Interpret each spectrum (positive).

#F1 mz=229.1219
[105.0692 13 = C8H9+ / 107.0494 100 = C7H7O+ / 108.0507 8 / 109.1043 6 / 126.0214 17 / 131.0892 6 / 133.0701 5 / 142.0814 9 / 145.1005 6 = C11H13+ / 155.0711 6 / 157.1091 5 / 171.1203 6 / 180.9858 5 / 181.9805 6 / 182.1050 6 / 185.1319 7 = C14H17+ / 195.1189 7 / 197.1250 6]
Call: Tentative composition C15H17O2+. Retention time: 243 s.

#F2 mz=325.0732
[107.0325 15 = C3H7O4+ / 107.0498 100 = C7H7O+ / 115.0527 8 = C9H7+ / 123.0444 88 = C7H7O2+ / 124.0452 9 / 134.0955 7 / 135.0829 20 / 136.0849 10 / 137.0680 12 / 151.0750 21 = C9H11O2+ / 153.0695 12 = C12H9+ / 187.0088 27 / 189.1356 7 / 190.0977 7 / 203.0819 8 / 245.1199 57 / 246.1179 23 / 251.0370 7 = C12H11O4S+]
Call: C15H17O6S+; most likely C15H16O6S as [M+H]+. No structure assigned. This scan alone may not settle the call. Retention time: 197 s.

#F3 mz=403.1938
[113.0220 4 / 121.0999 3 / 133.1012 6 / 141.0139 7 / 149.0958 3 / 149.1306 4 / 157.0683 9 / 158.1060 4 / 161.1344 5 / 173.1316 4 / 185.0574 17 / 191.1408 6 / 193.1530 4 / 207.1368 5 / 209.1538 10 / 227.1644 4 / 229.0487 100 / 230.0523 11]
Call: Tentative composition C19H31O9+. This scan alone may not settle the call. Some main peaks are unassigned, so the spectrum may be mixed. Retention time: 180 s.

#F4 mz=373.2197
[95.0860 35 = C7H11+ / 107.0501 7 = C7H7O+ / 109.1021 97 = C8H13+ / 122.0675 8 / 123.0812 8 = C8H11O+ / 123.1170 97 = C9H15+ / 124.1207 6 / 137.0943 7 = C9H13O+ / 137.1334 54 = C10H17+ / 141.0203 6 / 159.0301 49 = C6H7O5+ / 160.0306 7 / 177.0412 17 / 179.1087 8 / 179.1801 100 = C13H23+ / 180.1799 10 / 196.1387 9 / 197.1897 7 = C13H25O+]
Call: Tentative composition C19H33O7+. This scan alone may not settle the call. Retention time: 205 s.

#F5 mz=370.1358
[105.0200 7 = C4HN4+ / 111.0361 6 / 118.0961 7 = C4H12N3O+ / 141.0169 7 = C6H5O4+ / 143.9732 6 / 162.0570 9 / 166.0678 6 / 178.0741 100 / 179.0718 9 / 185.0776 6 = C4H13N2O6+ / 192.0876 9 / 194.0642 14 = C6H12NO6+ / 206.0686 13 / 208.0610 6 / 229.1486 6 / 238.0919 39 / 280.1846 6 / 295.1718 7]
Call: C14H20N5O7+; most likely C14H19N5O7 as [M+H]+. No structure assigned. Class: Purine nucleosides. This scan alone may not settle the call. Retention time: 63 s.
Ranked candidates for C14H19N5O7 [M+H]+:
- 13% N2-(1-Methoxycarbonylethyl)guanosine, COC(=O)C(C)Nc1nc2c(ncn2C2OC(CO)C(O)C2O)c(=O)[nH]1
- 87% other

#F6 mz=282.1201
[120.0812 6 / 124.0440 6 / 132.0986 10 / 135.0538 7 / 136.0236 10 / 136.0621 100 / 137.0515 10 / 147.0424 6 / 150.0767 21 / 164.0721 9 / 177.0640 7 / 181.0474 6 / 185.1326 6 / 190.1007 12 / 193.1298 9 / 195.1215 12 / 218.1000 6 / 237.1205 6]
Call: Losses from the precursor: C5H8O4 to 150.0767, C6H10O4 to 136.0621. No formula scored well. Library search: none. Retention time: 61 s.

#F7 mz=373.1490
[107.0848 24 = C8H11+ / 108.0894 9 / 128.0794 9 / 133.1000 30 = C10H13+ / 135.1168 36 = C10H15+ / 137.0597 30 = C8H9O2+ / 141.0215 16 / 161.0950 11 = C11H13O+ / 179.1076 100 = C11H15O2+ / 180.1111 12 / 181.1207 13 = C11H17O2+ / 184.0698 16 / 187.0890 9 / 195.0822 9 / 197.1173 78 = C11H17O3+ / 198.1194 12 / 214.1005 17 / 292.1159 9]
Call: C17H25O9+; most likely C17H24O9 as [M+H]+. No structure assigned. Retention time: 161 s.

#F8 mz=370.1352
[102.0607 6 / 112.1004 7 / 115.0451 7 / 135.0318 5 / 147.1124 6 = C6H15N2O2+ / 178.0273 6 / 178.0704 100 / 196.0943 6 / 206.0576 8 / 207.0786 10 / 224.0668 6 = C9H10N3O4+ / 238.0369 6 / 238.0880 43 / 239.0866 11 = C7H15N2O7+ / 248.0582 5 / 249.1263 5 / 271.1088 6 / 295.1606 9]
Call: C14H20N5O7+; most likely C14H19N5O7 as [M+H]+. No structure assigned. Class: Purine nucleosides. This scan alone may not settle the call. Retention time: 124 s.
Ranked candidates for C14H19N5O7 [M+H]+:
- 13% N2-(1-Methoxycarbonylethyl)guanosine, COC(=O)C(C)Nc1nc2c(ncn2C2OC(CO)C(O)C2O)c(=O)[nH]1
- 87% other

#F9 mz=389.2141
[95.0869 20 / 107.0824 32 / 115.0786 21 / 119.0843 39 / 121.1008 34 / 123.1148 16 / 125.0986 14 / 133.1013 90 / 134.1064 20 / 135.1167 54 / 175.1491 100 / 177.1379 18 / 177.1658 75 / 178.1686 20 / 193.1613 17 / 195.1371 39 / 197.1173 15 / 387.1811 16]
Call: Small ions: 135.1167 C10H15+, 133.1013 C10H13+, 95.0869 C7H11+. No formula scored well. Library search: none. Retention time: 174 s.

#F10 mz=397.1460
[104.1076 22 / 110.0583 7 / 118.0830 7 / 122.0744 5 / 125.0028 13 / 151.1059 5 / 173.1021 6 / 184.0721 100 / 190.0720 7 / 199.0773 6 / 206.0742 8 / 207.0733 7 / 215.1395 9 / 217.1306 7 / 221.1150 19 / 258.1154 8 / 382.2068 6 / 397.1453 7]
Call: Losses from the precursor: C6H8O6 to 221.1150. Small ions: 151.1059 C5H15N2O3+, 104.1076 C5H14NO+. Possible markers: 104.1076 (choline). No formula scored well. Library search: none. Retention time: 151 s.

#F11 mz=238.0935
[118.0673 7 / 123.0926 10 = C7H11N2+ / 125.0172 10 / 127.0058 10 / 135.0319 19 / 136.0732 10 / 138.0174 4 = C6H4NO3+ / 146.0618 6 / 153.0419 25 / 160.0839 5 / 161.0505 7 / 178.0727 100 = C7H8N5O+ / 179.0657 12 / 180.0644 5 / 190.1676 5 / 192.0800 7 / 206.0388 5 / 209.0586 5]
Call: C9H12N5O3+; most likely C9H11N5O3 as [M+H]+. No structure assigned. This scan alone may not settle the call. Retention time: 140 s.

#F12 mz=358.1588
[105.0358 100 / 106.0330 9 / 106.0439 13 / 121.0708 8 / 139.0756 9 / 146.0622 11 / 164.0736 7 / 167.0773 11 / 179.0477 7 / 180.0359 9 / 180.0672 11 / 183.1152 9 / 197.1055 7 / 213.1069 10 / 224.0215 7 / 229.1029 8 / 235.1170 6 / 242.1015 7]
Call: Tentative formulas, best first: C19H24N3O2S+ 0.30. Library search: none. Retention time: 88 s.

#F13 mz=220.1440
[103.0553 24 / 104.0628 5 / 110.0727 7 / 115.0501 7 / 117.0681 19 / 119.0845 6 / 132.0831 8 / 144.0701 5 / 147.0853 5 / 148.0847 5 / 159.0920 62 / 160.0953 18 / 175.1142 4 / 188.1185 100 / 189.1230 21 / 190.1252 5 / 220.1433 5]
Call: Losses from the precursor: CH4O to 188.1185. Tentative formulas, best first: C12H18N3O+ 0.70. If right, neutral C12H17N3O, [M+H]+. Assuming C12H18N3O+: main product ions: 188.1185 C11H14N3+, 159.0920 C10H11N2+, 148.0847 C8H10N3+, 119.0845 C9H11+, 117.0681 C9H9+, 103.0553 C8H7+. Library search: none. Retention time: 235 s.

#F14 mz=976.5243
[269.2092 7 / 337.2463 7 = C22H34NaO+ / 338.2561 3 / 462.1200 2 / 462.2652 100 / 463.1848 3 / 463.2672 27 / 464.2649 8 / 465.2768 3 / 480.2754 74 / 481.2818 24 / 482.2751 6 / 498.2880 72 / 499.2940 24 / 500.2852 7 / 516.2983 44 / 517.3010 15 / 518.3004 4]
Call: Tentative composition C50H83NNaO12S2+. Another ion of the same compound would help confirm this. Retention time: 243 s.

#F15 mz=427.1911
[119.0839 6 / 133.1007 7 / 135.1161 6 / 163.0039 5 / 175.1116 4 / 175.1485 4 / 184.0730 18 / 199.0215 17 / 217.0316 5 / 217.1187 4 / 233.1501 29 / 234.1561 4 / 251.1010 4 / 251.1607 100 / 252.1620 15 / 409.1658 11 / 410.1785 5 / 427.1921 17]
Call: Losses from the precursor: C6H8O6 to 251.1607. Tentative formulas, best first: C16H31N2O11+ 0.11. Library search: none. Retention time: 197 s.

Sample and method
Source given for the study: animalia
MS platform: maXis
Preparation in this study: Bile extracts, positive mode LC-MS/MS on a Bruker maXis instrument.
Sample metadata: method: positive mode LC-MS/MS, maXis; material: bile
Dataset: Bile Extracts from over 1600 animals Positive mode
Keywords: Bile Acids, Animals, Bile Salts
